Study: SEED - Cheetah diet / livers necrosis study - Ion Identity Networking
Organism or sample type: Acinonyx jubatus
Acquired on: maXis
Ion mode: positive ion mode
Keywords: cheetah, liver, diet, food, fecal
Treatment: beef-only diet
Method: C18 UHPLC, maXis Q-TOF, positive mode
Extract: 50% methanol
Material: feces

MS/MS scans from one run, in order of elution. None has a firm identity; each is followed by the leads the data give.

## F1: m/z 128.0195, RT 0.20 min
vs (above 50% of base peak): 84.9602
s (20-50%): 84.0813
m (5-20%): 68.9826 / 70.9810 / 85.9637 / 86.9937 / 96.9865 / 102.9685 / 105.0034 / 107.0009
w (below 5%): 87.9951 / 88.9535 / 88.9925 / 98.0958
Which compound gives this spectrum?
Reads as inorganic or metal-containing ion. Confidence 0.80.

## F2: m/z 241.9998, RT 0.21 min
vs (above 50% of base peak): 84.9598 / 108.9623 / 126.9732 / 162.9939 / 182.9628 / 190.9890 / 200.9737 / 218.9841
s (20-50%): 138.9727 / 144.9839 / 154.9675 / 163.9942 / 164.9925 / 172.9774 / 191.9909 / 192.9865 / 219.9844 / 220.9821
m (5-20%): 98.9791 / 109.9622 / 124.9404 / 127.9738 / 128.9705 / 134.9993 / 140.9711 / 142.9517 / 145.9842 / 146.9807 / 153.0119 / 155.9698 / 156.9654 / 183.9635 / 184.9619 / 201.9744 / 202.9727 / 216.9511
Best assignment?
Reads as inorganic or metal-containing ion. Confidence 0.80.

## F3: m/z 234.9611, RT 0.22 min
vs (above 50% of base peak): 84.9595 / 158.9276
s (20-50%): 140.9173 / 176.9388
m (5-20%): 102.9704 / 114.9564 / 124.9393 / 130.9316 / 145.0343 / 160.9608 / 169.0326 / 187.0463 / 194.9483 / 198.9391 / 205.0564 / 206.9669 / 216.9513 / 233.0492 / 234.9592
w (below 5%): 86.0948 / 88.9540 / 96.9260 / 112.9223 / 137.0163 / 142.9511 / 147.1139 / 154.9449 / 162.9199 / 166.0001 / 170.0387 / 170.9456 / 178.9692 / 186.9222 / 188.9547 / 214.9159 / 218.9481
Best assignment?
Reads as inorganic or metal-containing ion. Confidence 0.80.

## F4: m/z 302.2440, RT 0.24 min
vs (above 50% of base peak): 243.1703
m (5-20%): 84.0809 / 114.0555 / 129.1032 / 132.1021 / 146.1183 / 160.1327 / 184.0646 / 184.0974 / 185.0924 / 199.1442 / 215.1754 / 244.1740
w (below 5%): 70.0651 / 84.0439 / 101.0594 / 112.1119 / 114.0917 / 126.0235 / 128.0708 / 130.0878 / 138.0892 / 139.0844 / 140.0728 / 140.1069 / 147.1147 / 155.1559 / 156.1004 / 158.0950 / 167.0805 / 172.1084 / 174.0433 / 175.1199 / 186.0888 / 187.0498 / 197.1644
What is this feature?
Tentative composition C15H32N3O3+. Confidence 0.64.
Peak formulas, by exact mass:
- 84.0809 = C5H10N+
- 114.0555 = C5H8NO2+
- 129.1032 = C6H13N2O+
- 132.1021 = C6H14NO2+
- 146.1183 = C7H16NO2+
- 160.1327 = C8H18NO2+
- 197.1644 = C11H21N2O+
- 199.1442 = C10H19N2O2+
- 215.1754 = C11H23N2O2+ loss of C4H9NO
- 243.1703 = C12H23N2O3+ loss of C3H9N

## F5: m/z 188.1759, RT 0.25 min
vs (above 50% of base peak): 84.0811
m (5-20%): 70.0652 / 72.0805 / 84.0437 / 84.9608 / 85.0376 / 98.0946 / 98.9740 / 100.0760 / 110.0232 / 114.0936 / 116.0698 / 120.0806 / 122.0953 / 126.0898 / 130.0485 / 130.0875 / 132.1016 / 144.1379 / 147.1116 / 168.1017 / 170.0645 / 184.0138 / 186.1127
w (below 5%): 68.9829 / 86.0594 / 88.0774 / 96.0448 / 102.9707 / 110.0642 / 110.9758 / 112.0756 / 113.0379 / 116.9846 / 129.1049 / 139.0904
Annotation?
Tentatively N1-Acetylspermidine, CC(=O)NCCCNCCCCN or a related isomer (C9H21N3O, [M+H]+). A better scan would help confirm this. Confidence 0.63.
Candidates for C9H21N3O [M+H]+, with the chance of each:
- N1-Acetylspermidine, CC(=O)NCCCNCCCCN, p=0.21
- N8-Acetylspermidine, CC(=O)NCCCCNCCCN, p=0.03
- not listed, p=0.76
Peak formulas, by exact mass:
- 70.0652 = C4H8N+
- 72.0805 = C4H10N+
- 84.0437 = C4H6NO+
- 84.0811 = C5H10N+
- 86.0594 = C4H8NO+
- 96.0448 = C5H6NO+ loss of C4H16N2
- 100.0760 = C5H10NO+ loss of C4H12N2
- 144.1379 = C8H18NO+ loss of CH4N2

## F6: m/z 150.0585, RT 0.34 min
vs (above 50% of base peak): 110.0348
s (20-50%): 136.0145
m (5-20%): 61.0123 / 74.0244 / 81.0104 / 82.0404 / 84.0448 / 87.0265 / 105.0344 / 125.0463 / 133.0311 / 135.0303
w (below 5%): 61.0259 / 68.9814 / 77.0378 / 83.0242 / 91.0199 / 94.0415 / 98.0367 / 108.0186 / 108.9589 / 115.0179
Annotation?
Tentative composition C5H12NO2S+. Much of the strong signal is not assigned to this ion.

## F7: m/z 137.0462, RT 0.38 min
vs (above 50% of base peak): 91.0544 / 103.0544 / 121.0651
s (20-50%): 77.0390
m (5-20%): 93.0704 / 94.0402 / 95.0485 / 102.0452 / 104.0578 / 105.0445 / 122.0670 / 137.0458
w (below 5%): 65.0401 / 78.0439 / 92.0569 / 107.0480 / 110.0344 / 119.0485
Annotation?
Composition C5H5N4O+; not identified further. Much of the strong signal is not assigned to this ion.

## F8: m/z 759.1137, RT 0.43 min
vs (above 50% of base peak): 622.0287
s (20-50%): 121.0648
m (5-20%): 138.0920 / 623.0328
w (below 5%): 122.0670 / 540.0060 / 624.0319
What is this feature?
By mass alone: 138.0920 C8H12NO+, 121.0648 C8H9O+.

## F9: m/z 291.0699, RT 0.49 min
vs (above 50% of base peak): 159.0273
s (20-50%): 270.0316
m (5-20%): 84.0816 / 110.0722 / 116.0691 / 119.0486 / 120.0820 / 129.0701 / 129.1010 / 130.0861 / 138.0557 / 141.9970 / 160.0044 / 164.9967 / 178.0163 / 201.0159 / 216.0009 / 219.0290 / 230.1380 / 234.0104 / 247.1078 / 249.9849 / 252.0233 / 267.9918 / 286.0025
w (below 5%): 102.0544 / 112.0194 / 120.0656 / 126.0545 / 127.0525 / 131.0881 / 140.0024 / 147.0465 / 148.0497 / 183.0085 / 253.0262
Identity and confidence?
Tentative composition C10H12N4NaO5+. A better scan would help confirm this.

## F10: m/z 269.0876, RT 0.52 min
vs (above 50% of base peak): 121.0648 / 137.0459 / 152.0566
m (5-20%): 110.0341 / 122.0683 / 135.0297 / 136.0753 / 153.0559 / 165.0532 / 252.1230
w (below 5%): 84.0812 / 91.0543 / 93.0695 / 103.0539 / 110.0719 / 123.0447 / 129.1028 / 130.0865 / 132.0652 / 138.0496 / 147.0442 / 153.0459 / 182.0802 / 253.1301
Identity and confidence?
[M+H]+ of C10H12N4O5, probably Inosine, O=c1nc[nH]c2c1ncn2C1OC(CO)C(O)C1O. Confidence 0.73.
Candidates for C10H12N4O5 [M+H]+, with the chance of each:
- Inosine, O=c1nc[nH]c2c1ncn2C1OC(CO)C(O)C1O, p=0.73
- Allopurinol riboside, OCC1OC(n2ncc3c(O)ncnc32)C(O)C1O, p=0.13
- not listed, p=0.14
Peak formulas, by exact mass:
- 103.0539 = C8H7+
- 110.0341 = C4H4N3O+
- 121.0648 = C8H9O+
- 123.0447 = C7H7O2+
- 136.0753 = C8H10NO+
- 137.0459 = C5H5N4O+

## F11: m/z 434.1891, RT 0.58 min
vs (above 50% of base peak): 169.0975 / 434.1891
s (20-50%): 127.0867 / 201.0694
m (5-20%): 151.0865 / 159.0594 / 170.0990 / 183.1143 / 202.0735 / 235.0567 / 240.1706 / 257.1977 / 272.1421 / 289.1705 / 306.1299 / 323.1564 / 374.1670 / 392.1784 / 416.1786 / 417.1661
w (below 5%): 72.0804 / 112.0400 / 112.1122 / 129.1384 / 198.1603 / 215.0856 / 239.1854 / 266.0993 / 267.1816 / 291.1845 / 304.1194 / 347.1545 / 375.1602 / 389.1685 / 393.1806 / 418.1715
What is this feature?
C17H32N5O4S2+; most likely C17H31N5O4S2 as [M+H]+. No structure assigned. Likely class: Carboxylic acids and derivatives. Confidence 0.85.
Peak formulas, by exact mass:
- 72.0804 = C4H10N+
- 112.0400 = C5H6NO2+
- 112.1122 = C7H14N+
- 127.0867 = C6H11N2O+
- 129.1384 = C7H17N2+
- 151.0865 = C8H11N2O+
- 159.0594 = C6H11N2OS+
- 169.0975 = C8H13N2O2+
- 198.1603 = C10H20N3O+
- 235.0567 = C8H15N2O2S2+
- 240.1706 = C12H22N3O2+
- 257.1977 = C12H25N4O2+
- 266.0993 = C9H20N3O2S2+
- 267.1816 = C13H23N4O2+
- 272.1421 = C12H22N3O2S+
- 289.1705 = C12H25N4O2S+
- 291.1845 = C12H27N4O2S+
- 306.1299 = C12H24N3O2S2+
- 323.1564 = C12H27N4O2S2+
- 347.1545 = C17H23N4O2S+ loss of H9NO2S
- 374.1670 = C15H28N5O2S2+ loss of C2H4O2
- 389.1685 = C16H29N4O3S2+ loss of CH3NO
- 392.1784 = C15H30N5O3S2+ loss of C2H2O
- 416.1786 = C17H30N5O3S2+ loss of H2O
- 434.1891 = C17H32N5O4S2+ precursor

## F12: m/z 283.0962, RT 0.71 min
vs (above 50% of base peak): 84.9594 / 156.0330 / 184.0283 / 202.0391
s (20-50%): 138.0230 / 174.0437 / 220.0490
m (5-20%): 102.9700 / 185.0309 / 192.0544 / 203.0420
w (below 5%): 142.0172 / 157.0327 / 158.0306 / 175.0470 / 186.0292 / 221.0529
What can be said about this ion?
Likely calcium adduct ion: CaC11H19N2O4+. Confidence 0.78.

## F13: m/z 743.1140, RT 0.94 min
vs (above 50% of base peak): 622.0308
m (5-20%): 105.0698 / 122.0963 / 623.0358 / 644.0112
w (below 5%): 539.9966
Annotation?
By mass alone: 122.0963 C8H12N+, 105.0698 C8H9+.

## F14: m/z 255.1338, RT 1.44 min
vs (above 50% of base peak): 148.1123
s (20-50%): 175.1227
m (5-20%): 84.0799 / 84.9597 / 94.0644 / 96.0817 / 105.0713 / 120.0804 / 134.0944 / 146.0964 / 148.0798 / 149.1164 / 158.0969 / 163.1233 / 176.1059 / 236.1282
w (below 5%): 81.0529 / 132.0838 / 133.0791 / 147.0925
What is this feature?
Tentative composition C12H19N2O4+. This ion alone may not settle the call. Confidence 0.68.
Peak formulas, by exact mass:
- 84.0799 = C5H10N+
- 94.0644 = C6H8N+
- 96.0817 = C6H10N+
- 120.0804 = C8H10N+
- 146.0964 = C10H12N+
- 147.0925 = C9H11N2+
- 148.1123 = C10H14N+
- 158.0969 = C11H12N+ loss of CH7NO4
- 163.1233 = C10H15N2+ loss of C2H4O4
- 175.1227 = C11H15N2+ loss of CH4O4

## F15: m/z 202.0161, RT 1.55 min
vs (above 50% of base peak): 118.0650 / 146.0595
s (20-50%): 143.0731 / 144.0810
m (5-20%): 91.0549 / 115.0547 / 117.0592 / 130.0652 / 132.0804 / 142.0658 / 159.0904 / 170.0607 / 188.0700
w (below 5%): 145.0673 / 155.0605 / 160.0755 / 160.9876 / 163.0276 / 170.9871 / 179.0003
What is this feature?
Unknown.

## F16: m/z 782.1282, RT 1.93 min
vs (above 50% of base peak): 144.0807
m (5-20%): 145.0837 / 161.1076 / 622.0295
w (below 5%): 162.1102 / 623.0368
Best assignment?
By mass alone: 161.1076 C10H13N2+, 144.0807 C10H10N+.
